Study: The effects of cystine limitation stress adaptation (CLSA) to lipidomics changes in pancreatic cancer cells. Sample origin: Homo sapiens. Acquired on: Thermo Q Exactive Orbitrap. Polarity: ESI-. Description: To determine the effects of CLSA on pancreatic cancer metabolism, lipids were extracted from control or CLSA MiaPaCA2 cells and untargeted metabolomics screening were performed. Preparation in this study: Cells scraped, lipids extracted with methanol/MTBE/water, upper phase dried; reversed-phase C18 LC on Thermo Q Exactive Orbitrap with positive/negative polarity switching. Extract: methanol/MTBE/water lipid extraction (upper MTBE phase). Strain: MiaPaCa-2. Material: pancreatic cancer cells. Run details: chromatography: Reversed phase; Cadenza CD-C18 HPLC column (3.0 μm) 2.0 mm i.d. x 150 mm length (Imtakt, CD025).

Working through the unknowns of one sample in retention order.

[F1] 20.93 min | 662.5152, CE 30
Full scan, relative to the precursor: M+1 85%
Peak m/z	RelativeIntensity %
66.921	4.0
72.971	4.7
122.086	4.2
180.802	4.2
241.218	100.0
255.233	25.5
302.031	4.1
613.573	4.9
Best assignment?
Tentative formulas, best first: C36H73NO7P- (score 0.39, explains 69%).

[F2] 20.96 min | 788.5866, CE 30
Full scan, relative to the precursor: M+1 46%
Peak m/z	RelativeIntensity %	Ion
78.959	12.5	O3P-
96.971	2.5
152.997	26.2	C3H6O5P-
253.218	2.6
255.233	6.2	C16H31O2-
281.249	100.0	C18H33O2-
282.252	2.0
283.264	52.5	C18H35O2-
419.257	9.7	C21H40O6P-
437.268	5.3	C21H42O7P-
446.305	2.6
464.315	5.2	C23H47NO6P-
Which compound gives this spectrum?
Likely formula C43H84NO9P ([M-H]-, ion C43H83NO9P-). Likely class: Glycerophospholipids. Estimated probability 0.77.

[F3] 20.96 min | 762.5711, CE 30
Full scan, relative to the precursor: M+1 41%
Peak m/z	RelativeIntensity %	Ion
227.202	2.9
255.233	100.0	C16H31O2-
256.236	2.9
446.305	2.3
464.315	6.6	C23H47NO6P-
What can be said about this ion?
Likely formula C40H80NO7P ([M+HCOO]-, ion C41H81NO9P-). Likely class: Glycerophospholipids. Estimated probability 0.83.

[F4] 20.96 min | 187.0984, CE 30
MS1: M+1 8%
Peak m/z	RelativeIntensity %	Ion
59.014	6.0	C2H3O2-
87.009	5.0	C3H3O3-
97.067	3.1
99.927	4.9
115.922	5.2
125.062	5.8	C7H9O2- (loss of C2H6O2)
125.098	95.9	C8H13O- (loss of CH2O3)
126.102	8.5
129.057	2.5
143.072	16.7	C7H11O3- (loss of C2H4O)
143.109	3.3
166.993	2.2
169.088	3.8
187.098	100.0	C9H15O4- (precursor)
Annotation?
Tentative composition C9H15O4-. This spectrum alone may not be enough to confirm it. Estimated probability 0.71.

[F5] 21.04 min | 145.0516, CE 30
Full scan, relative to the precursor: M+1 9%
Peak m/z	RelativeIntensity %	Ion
57.034	6.7	C3H5O- (loss of C3H4O3)
59.014	4.6	C2H3O2- (loss of C4H6O2)
80.996	2.3
83.051	65.5	C5H7O- (loss of CH2O3)
87.009	100.0	C3H3O3- (loss of C3H6O)
99.046	2.1
99.083	3.1
101.062	63.5	C5H9O2- (loss of CO2)
115.922	4.4
127.041	24.5	C6H7O3- (loss of H2O)
145.052	45.7	C6H9O4- (precursor)
Identity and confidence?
Tentative composition C6H9O4-. Estimated probability 0.90.

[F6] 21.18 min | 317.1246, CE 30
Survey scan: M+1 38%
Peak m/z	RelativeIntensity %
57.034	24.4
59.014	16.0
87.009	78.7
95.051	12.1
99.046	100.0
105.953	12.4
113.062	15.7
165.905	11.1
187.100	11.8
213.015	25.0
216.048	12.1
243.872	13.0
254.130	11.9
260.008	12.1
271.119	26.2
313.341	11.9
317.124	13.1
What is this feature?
Precursor loses CH2O2 to 271.119. Low-mass fragments fit 87.009 C3H3O3-, 59.014 C2H3O2-, 57.034 C3H5O-.

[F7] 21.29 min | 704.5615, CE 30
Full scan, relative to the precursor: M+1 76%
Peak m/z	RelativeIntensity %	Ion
255.233	100.0	C16H31O2-
256.237	2.1
448.321	3.1
466.331	4.8	C23H49NO6P-
What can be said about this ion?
Likely formula C39H80NO7P ([M-H]-, ion C39H79NO7P-). Likely class: Glycerophospholipids. Estimated probability 0.98.

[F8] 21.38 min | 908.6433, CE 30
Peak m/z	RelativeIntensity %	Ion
97.095	3.2
168.044	3.8
189.982	3.1
235.997	3.5
250.246	3.8
283.264	60.5	C18H35O2-
299.833	4.2
303.233	33.5	C20H31O2-
337.312	13.0	C22H41O2-
357.281	100.0	C24H37O2-
358.283	5.1
388.838	3.2
393.828	3.7
405.948	3.3
407.283	3.4
489.860	3.8
627.106	4.2
629.971	4.2
644.899	3.7
743.278	4.5
What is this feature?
Probably PC 42:5, C50H90NO8P, as [M+HCOO]-. This scan alone may not settle the call. Estimated probability 0.73.

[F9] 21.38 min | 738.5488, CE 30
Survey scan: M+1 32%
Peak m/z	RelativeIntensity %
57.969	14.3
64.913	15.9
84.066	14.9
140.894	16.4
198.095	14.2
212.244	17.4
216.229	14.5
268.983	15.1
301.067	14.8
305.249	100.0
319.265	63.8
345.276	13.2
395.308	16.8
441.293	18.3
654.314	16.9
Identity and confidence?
The ion is C42H77NO7P-. This scan alone may not settle the call.

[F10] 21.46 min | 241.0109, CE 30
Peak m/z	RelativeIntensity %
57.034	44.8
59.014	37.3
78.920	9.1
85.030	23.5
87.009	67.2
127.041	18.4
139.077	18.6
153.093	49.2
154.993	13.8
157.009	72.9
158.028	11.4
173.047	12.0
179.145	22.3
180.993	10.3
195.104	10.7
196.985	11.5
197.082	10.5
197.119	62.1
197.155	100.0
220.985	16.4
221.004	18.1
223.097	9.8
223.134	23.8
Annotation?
Tentative composition C6H10O8P-. May be an in-source fragment. The spectrum may be mixed.

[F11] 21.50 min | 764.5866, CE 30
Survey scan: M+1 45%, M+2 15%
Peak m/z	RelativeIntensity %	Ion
255.233	100.0	C16H31O2-
448.320	2.9
466.331	7.3	C23H49NO6P-
Which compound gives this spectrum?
Likely formula C40H82NO7P ([M+HCOO]-, ion C41H83NO9P-). Likely class: Glycerophospholipids. Estimated probability 0.96.

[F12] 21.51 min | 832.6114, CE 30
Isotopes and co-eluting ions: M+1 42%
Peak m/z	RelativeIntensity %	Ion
112.987	33.3
168.044	2.4
227.202	15.2	C14H27O2-
255.233	21.0	C16H31O2-
281.249	100.0	C18H33O2-
282.252	3.7
283.264	34.3	C18H35O2-
295.264	2.5
309.280	9.4	C20H37O2-
337.312	2.6
508.342	3.0
Best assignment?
Likely formula C44H86NO8P ([M+HCOO]-, ion C45H87NO10P-). Likely class: Glycerophospholipids. Estimated probability 0.81.

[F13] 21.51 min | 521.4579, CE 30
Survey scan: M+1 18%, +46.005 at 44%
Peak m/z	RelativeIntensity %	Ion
165.994	2.0
295.265	100.0	C19H35O2-
475.936	2.7
503.810	2.3
Best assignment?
Tentative composition C33H61O4-. Likely class: Fatty Acyls. Estimated probability 0.77.
Chance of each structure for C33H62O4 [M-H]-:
  8-[(Z)-nonadec-9-enoyl]oxytetradecanoic acid, CCCCCCCCCC=CCCCCCCCC(=O)OC(CCCCCC)CCCCCCC(=O)O, p=0.30
  2-[(Z)-nonadec-10-enoyl]oxytetradecanoic acid, CCCCCCCCC=CCCCCCCCCC(=O)OC(CCCCCCCCCCCC)C(=O)O, p=0.20
  something else, p=0.50

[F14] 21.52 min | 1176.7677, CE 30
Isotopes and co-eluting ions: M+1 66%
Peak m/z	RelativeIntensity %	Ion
83.014	4.9	C4H3O2-
85.030	7.2	C4H5O2-
87.009	8.9	C3H3O3-
89.025	65.5	C3H5O3-
95.015	5.0	C5H3O2-
101.025	100.0	C4H5O3-
101.887	4.8
113.025	60.0	C5H5O3-
115.041	6.0	C5H7O3-
119.036	23.6	C4H7O4-
125.026	6.3
141.020	5.4
143.036	43.7	C6H7O4-
161.046	64.7	C6H9O5-
179.057	57.0	C6H11O6-
179.100	5.0
200.948	4.2
221.067	71.0	C8H13O7-
223.778	4.4
233.251	4.8
266.994	5.1
320.676	4.2
356.921	4.4
644.599	30.2
Which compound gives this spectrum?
Likely formula C60H109NO18 ([M+HCOO]-, ion C61H110NO20-). Estimated probability 0.73.

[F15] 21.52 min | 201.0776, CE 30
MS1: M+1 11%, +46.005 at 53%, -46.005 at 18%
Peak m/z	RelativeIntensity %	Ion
57.034	25.7	C3H5O-
59.014	30.1	C2H3O2-
59.089	2.1
73.030	5.6	C3H5O2-
83.051	3.3
85.030	3.2
87.009	100.0	C3H3O3-
94.915	2.5
97.031	3.1
97.067	10.3	C6H9O-
99.010	2.8
99.046	15.3	C5H7O2-
103.005	16.2	C3H3O4- (loss of C6H10O)
111.083	5.6	C7H11O- (loss of C2H2O4)
113.062	27.6
127.041	13.6	C6H7O3- (loss of C3H6O2)
139.077	5.8	C8H11O2- (loss of CH2O3)
139.114	58.4
143.109	4.4
155.073	2.9
155.184	2.5
157.088	20.7	C8H13O3- (loss of CO2)
157.125	3.8
158.090	2.7
180.992	4.1
183.067	5.4	C9H11O4- (loss of H2O)
183.103	30.9
185.986	2.8
201.078	55.2	C9H13O5- (precursor)
Annotation?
Tentative composition C9H13O5-. Estimated probability 0.85.
